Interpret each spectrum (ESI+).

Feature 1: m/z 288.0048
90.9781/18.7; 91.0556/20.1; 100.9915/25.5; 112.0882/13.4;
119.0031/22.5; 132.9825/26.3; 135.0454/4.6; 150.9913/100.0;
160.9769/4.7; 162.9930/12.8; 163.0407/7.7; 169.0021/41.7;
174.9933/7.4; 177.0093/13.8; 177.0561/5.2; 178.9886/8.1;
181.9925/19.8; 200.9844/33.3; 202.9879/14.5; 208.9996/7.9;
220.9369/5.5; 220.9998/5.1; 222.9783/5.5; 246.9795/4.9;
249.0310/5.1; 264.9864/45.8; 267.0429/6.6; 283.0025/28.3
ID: Reads as calcium adduct ion (CaC9H9N2O5Na+). (p = 0.73). It comes off at 78 s.

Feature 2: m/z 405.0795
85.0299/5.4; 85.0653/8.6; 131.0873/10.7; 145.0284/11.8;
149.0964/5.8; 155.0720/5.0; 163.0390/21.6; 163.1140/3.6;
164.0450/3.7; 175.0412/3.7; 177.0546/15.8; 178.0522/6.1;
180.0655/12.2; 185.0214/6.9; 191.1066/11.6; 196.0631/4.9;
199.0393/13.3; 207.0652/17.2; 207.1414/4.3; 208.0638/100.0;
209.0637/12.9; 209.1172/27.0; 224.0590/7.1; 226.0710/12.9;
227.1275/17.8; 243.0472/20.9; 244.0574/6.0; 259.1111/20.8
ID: The ion is C17H18NaO10+. Another ion of the same compound would help confirm this. Some main peaks are unassigned, so the spectrum may be mixed. It comes off at 106 s.

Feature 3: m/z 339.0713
81.0350/4.6; 85.0290/6.4 <C4H5O2+>; 91.0547/22.4 <C7H7+>; 97.1028/3.9;
109.0288/5.2 <C6H5O2+>; 127.0392/10.3 <C6H7O3+>; 137.0598/8.2 <C8H9O2+>; 145.0304/4.3;
147.0441/32.1 <C9H7O2+>; 148.0495/3.4; 153.0184/13.2 <C7H5O4+>; 163.0390/5.1 <C9H7O3+>;
177.0546/12.9 <C10H9O3+>; 205.0495/23.8 <C11H9O4+>; 229.0529/2.9; 231.0688/4.2;
233.0450/4.4 <C12H9O5+>; 247.0640/3.5; 249.0434/82.5; 249.0794/28.6;
250.0427/13.6; 250.0824/2.9; 275.0586/3.6; 293.0653/14.1 <C14H13O7+>;
295.0815/10.2 <C14H15O7+>; 321.0606/15.5 <C15H13O8+>; 322.0687/3.2; 339.0710/100.0 <C15H15O9+ precursor>
ID: Ion C15H15O9+, likely [M+H]+ of C15H14O9; structure open. (p = 0.74). It comes off at 135 s.

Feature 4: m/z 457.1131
84.0455/4.8; 85.0295/4.2 <C4H5O2+>; 91.0547/100.0 <C7H7+>; 92.0585/7.1;
109.0296/5.1 <C6H5O2+>; 109.1026/12.7; 127.0399/8.0 <C6H7O3+>; 135.1177/7.8;
148.0617/4.5; 211.1716/5.6; 233.0473/4.5; 245.0476/14.6;
257.0467/5.3; 287.0603/11.9; 293.0858/11.3; 299.0547/58.2 <C16H11O6+>;
313.0732/4.3; 317.0855/4.4; 323.0594/12.6; 325.0752/5.4;
329.0703/5.8; 335.0913/59.9 <C20H15O5+>; 336.1012/16.2 <C20H16O5+•>; 353.1079/16.7;
367.0871/9.4; 395.0764/32.6 <C21H15O8+>; 413.0857/29.7; 457.1182/26.2 <C23H21O10+ precursor>
ID: Ion formula probably C23H21O10+. (p = 0.83). It comes off at 197 s.

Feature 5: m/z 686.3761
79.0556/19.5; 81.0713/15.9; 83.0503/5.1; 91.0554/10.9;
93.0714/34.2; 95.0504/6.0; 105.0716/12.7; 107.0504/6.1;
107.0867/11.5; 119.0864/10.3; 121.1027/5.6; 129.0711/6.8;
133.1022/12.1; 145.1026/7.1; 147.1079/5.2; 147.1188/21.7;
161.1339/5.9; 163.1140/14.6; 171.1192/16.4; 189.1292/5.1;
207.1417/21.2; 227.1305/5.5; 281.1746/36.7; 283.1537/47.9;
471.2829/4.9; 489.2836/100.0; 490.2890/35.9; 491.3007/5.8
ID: By mass alone: 133.1022 C10H13+, 119.0864 C9H11+. It comes off at 283 s.

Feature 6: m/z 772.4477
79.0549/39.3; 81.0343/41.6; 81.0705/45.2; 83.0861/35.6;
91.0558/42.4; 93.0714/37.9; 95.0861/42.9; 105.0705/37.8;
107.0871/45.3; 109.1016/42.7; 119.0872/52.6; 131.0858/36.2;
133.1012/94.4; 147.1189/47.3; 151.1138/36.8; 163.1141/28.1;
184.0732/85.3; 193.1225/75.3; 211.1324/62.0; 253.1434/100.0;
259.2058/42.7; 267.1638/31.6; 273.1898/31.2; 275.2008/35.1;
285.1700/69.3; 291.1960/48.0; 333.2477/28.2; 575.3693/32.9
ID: By mass alone: 133.1012 C10H13+, 131.0858 C10H11+, 109.1016 C8H13+, 105.0705 C8H9+, 95.0861 C7H11+, 83.0861 C6H11+, 81.0705 C6H9+, 81.0343 C5H5O+, 79.0549 C6H7+. It comes off at 301 s.

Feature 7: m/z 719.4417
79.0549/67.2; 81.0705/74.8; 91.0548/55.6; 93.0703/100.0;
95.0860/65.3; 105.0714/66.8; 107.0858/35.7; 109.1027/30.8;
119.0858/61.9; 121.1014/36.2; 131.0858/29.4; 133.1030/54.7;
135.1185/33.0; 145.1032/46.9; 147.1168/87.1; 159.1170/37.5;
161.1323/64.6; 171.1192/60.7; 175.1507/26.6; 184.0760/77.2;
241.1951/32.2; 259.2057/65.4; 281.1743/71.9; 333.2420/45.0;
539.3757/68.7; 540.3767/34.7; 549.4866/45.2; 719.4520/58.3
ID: By mass alone: 161.1323 C12H17+, 159.1170 C12H15+, 147.1168 C11H15+, 131.0858 C10H11+, 121.1014 C9H13+, 119.0858 C9H11+, 107.0858 C8H11+, 95.0860 C7H11+, 93.0703 C7H9+, 91.0548 C7H7+, 81.0705 C6H9+, 79.0549 C6H7+. Often a marker: 91.0548 (benzyl or tropylium); isomers are possible. It comes off at 318 s.

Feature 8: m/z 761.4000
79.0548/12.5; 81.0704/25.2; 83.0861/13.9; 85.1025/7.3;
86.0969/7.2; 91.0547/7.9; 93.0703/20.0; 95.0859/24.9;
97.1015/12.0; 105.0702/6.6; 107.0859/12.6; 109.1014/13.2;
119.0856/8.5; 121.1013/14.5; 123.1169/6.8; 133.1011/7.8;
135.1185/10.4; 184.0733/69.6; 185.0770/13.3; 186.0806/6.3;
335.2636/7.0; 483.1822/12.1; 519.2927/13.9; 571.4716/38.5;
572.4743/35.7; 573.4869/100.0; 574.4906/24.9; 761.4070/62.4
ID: By mass alone: 133.1011 C10H13+, 123.1169 C9H15+, 121.1013 C9H13+, 119.0856 C9H11+, 109.1014 C8H13+, 107.0859 C8H11+, 105.0702 C8H9+, 97.1015 C7H13+, 95.0859 C7H11+, 93.0703 C7H9+, 91.0547 C7H7+, 86.0969 C5H12N+, 83.0861 C6H11+, 81.0704 C6H9+, 79.0548 C6H7+. It comes off at 323 s.

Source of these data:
Sample origin: Zea mays
Instrument: Q-Exactive
Method: Q-Exactive LC-MS/MS
Health: healthy
Dataset: 3D-Maize I
